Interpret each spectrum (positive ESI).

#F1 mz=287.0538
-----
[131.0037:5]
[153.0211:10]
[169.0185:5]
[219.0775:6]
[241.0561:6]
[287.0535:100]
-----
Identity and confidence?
Composition C15H11O6+; not identified further. This scan alone may not settle the call. Observed at 4.1 min.

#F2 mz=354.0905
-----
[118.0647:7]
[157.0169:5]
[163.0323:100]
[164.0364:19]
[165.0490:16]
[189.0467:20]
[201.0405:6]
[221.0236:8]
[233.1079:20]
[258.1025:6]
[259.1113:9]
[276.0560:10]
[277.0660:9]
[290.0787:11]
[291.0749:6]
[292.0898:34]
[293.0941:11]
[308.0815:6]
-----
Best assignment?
Ion formula probably C18H16N3O3S+. Observed at 4.4 min.
Peak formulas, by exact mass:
  292.0898: C17H14N3S+ (loss of CH2O3)
  258.1025: C17H12N3+ (loss of CH4O3S)
  233.1079: C16H13N2+ (loss of C2H3NO3S)
  163.0323: C8H7N2S+ (loss of C10H9NO3)
  118.0647: C8H8N+

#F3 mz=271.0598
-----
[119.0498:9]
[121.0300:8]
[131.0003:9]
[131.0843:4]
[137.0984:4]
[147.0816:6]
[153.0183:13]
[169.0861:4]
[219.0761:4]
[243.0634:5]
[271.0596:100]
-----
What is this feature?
Composition C15H11O5+; not identified further. Observed at 4.5 min.

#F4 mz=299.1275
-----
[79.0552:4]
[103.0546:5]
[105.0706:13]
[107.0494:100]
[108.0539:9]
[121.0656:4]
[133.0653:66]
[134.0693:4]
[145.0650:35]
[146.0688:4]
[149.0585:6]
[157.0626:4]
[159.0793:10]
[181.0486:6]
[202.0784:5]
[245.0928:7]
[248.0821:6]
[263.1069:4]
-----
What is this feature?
Likely Enterolactone, O=C1OCC(Cc2cccc(O)c2)C1Cc1cccc(O)c1 (C18H18O4, [M+H]+). Class: Furanoid lignans. Observed at 4.5 min.
Peak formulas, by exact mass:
  263.1069: C18H15O2+ (loss of 2 H2O)
  181.0486: C9H9O4+ (loss of C9H10)
  145.0650: C10H9O+ (loss of C8H10O3)
  133.0653: C9H9O+ (loss of C9H10O3)
  121.0656: C8H9O+ (loss of C10H10O3)
  107.0494: C7H7O+ (*Cc1cccc(O)c1)
  105.0706: C8H9+ (loss of C10H10O4)
  103.0546: C8H7+ (loss of C10H12O4)
Ranked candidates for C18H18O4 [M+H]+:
  Enterolactone, O=C1OCC(Cc2cccc(O)c2)C1Cc1cccc(O)c1 0.87
  something else 0.13

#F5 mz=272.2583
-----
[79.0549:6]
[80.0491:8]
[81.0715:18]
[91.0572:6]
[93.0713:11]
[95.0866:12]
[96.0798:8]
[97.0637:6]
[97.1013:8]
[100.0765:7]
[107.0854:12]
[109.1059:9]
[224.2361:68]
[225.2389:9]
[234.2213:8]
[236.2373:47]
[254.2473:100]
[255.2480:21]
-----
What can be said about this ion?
A weak lead: SPB 16:1;O2, C16H33NO2, [M+H]+. This scan alone may not settle the call. Observed at 5.5 min.
Peak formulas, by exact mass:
  254.2473: C16H32NO+ (loss of H2O)
  236.2373: C16H30N+ (loss of 2 H2O)
  107.0854: C8H11+ (loss of C8H23NO2)
  100.0765: C5H10NO+ (loss of C11H24O)
  97.1013: C7H13+ (loss of C9H21NO2)
  96.0798: C6H10N+ (loss of C10H24O2)
  80.0491: C5H6N+ (loss of C11H28O2)
  79.0549: C6H7+ (loss of C10H27NO2)

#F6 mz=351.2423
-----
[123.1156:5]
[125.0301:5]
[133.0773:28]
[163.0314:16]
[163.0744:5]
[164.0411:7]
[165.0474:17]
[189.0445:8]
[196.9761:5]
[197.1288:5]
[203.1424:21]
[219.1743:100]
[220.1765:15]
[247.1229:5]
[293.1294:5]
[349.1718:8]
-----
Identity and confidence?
Candidate ion formulas, none certain: C23H31N2O+ (31% of fragment height). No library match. Observed at 5.6 min.

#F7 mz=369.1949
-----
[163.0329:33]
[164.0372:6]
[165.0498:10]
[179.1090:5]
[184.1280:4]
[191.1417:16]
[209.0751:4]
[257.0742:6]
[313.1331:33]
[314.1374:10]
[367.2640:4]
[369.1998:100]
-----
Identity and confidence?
Losses from the precursor: C4H8 to 313.1331. Candidate ion formulas, none certain: C17H29N4O3S+ (69% of fragment height). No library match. Observed at 6.0 min.

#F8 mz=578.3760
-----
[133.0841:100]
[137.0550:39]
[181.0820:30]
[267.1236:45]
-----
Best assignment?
Ion formula probably C25H56NO13+. This scan alone may not settle the call. Observed at 6.3 min.

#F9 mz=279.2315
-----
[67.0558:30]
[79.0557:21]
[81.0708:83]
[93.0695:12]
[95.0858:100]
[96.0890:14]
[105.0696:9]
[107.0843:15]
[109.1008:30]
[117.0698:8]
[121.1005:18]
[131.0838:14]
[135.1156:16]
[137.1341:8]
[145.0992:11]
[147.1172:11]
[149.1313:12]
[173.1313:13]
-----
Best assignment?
Ion formula probably C18H31O2+. Possibly formed in the source. Observed at 6.5 min.
Peak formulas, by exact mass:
  147.1172: C11H15+ (loss of C7H16O2)
  121.1005: C9H13+ (loss of C9H18O2)
  117.0698: C9H9+ (loss of C9H22O2)
  109.1008: C8H13+ (loss of C10H18O2)
  105.0696: C8H9+ (loss of C10H22O2)
  95.0858: C7H11+ (loss of C11H20O2)
  93.0695: C7H9+ (loss of C11H22O2)
  81.0708: C6H9+ (loss of C12H22O2)

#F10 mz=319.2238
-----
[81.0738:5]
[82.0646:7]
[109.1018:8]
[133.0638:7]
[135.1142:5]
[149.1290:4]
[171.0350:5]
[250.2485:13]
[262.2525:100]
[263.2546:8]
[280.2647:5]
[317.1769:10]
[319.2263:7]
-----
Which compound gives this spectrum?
Fragments with one fitting formula: 109.1018 C8H13+, 82.0646 C5H8N+. Formula: undetermined. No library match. Observed at 6.5 min.

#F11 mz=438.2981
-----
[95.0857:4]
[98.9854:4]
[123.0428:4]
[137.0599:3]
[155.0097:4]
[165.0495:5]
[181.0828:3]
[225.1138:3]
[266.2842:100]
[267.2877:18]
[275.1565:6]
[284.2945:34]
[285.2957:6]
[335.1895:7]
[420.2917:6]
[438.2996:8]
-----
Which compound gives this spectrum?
Formula: undetermined. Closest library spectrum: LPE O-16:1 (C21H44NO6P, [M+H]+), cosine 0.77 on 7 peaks; too weak to name it. Observed at 6.6 min.

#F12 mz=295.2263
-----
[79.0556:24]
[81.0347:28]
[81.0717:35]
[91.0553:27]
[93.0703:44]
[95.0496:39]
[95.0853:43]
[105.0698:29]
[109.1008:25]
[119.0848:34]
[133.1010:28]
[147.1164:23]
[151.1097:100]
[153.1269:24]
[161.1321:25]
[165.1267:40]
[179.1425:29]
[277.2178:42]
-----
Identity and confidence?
Composition C18H31O3+; not identified further. Class: Fatty Acyls. Observed at 6.7 min.
Peak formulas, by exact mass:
  179.1425: C12H19O+ (loss of C6H12O2)
  165.1267: C11H17O+ (loss of C7H14O2)
  161.1321: C12H17+ (loss of C6H14O3)
  153.1269: C10H17O+ (loss of C8H14O2)
  147.1164: C11H15+ (loss of C7H16O3)
  133.1010: C10H13+ (loss of C8H18O3)
  119.0848: C9H11+ (loss of C9H20O3)
  109.1008: C8H13+ (loss of C10H18O3)
  105.0698: C8H9+ (loss of C10H22O3)
  95.0853: C7H11+
  95.0496: C6H7O+
  93.0703: C7H9+

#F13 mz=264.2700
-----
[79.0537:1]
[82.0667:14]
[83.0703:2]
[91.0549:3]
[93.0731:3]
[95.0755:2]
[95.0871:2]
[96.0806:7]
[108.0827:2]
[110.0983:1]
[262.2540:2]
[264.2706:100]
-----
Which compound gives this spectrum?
Fragments with one fitting formula: 96.0806 C6H10N+, 79.0537 C6H7+. Formula: undetermined. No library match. Observed at 7.0 min.

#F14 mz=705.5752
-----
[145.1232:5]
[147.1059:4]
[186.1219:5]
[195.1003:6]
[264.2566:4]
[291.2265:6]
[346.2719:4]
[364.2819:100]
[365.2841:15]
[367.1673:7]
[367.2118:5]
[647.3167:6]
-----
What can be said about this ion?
A weak lead: Cer 20:1;O2, C20H39NO3, [2M+Na]+. Another ion of the same compound would help confirm this. Observed at 7.1 min.
Peak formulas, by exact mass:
  367.2118: C20H31O6+
  364.2819: C20H39NNaO3+
  346.2719: C20H37NNaO2+
  291.2265: C14H31N2O4+
  145.1232: C8H17O2+

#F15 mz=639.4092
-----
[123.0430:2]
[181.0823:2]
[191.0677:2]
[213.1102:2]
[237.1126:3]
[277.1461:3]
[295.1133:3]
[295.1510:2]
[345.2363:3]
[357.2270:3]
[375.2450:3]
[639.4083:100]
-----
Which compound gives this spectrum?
Ion formula probably C33H60NaO10+. This scan alone may not settle the call. Observed at 7.1 min.

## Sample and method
Sample origin: Rhinoceros unicornis
Acquired on: maXis
Preparation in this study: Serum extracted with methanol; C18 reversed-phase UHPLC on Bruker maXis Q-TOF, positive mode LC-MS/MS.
Run details: treatment: digested; extract: methanol; material: serum
Title: SD Zoo - Rhino serum - 2020
Repository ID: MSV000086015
